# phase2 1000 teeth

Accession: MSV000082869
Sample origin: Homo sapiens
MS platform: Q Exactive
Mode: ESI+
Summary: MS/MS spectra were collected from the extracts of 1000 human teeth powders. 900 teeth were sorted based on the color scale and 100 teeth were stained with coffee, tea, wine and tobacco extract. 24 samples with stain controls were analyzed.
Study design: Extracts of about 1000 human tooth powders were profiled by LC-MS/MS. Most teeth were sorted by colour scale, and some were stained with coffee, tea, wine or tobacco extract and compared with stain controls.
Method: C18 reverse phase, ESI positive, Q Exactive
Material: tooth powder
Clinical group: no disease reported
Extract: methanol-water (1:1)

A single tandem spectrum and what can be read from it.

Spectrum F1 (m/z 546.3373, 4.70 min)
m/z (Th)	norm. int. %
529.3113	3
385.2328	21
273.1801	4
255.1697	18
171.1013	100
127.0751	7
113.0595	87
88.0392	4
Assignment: Tentative composition C26H48N3O9+.
Peak assignments: 113.0595 C6H9O2+; 127.0751 C7H11O2+; 171.1013 C9H15O3+; 255.1697 C13H23N2O3+; 385.2328 C19H33N2O6+
